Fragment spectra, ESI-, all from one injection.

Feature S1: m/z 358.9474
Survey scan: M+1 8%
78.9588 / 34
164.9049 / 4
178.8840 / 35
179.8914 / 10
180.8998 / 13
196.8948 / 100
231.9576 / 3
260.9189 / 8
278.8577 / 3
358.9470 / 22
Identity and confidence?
Likely inorganic or metal-containing ion. Retention 10.3 min. Energy setting: 40.

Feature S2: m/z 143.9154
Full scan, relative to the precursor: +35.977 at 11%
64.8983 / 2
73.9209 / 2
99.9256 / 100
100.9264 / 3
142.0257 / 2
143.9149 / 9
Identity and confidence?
Likely inorganic or metal-containing ion. Retention 10.3 min. Energy setting: 40.

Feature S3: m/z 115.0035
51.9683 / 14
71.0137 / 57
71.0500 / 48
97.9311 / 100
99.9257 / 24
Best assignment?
Precursor loses CO2 to 71.0137. Ion C4H3O4-, likely [M-H]- of C4H4O4; structure open. The spectrum may be mixed. Retention 10.4 min. Energy setting: 40.

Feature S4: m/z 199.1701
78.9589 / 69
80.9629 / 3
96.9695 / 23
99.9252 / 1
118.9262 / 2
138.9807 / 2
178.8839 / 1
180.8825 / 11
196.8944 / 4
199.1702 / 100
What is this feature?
Ion formula probably C12H23O2-. The spectrum may be mixed. Retention 10.4 min. Energy setting: 40.

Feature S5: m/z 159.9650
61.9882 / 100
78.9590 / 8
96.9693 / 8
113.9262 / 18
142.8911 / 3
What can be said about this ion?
Precursor loses H3PO4 to 61.9882. Probably not a sample metabolite as such: salt cluster ion, H3NO7P-. Retention 10.4 min. Energy setting: 40.

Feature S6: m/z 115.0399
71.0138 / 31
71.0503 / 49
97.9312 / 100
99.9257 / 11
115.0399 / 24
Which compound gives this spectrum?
Precursor loses CO2 to 71.0503. Ion C5H7O3-, likely [M-H]- of C5H8O3; structure open. The spectrum may be mixed. Retention 10.4 min. Energy setting: 40.

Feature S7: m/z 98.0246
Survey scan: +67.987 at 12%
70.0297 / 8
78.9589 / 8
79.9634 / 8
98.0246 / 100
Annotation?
Precursor loses CO to 70.0297. Ion formula C4H4NO2-; adduct and structure open. Retention 10.4 min. Energy setting: 40.

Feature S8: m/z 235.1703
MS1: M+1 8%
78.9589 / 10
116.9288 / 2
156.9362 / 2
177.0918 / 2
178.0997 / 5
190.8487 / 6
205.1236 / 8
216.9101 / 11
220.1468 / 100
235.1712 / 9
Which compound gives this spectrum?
Ranked ion formulas (unconfirmed): C15H23O2- (score 0.88, explains 49%). Top candidate: [M-H]- of C15H24O2. Retention 10.4 min. Energy setting: 40.

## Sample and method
Instrument: Thermo Q Exactive HF-X Orbitrap
Preparation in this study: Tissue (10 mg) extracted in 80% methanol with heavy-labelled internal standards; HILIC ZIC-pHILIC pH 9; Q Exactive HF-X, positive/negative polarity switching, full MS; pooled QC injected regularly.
Run type: pooled QC
Method: data-dependent MS/MS, negative mode
Sample: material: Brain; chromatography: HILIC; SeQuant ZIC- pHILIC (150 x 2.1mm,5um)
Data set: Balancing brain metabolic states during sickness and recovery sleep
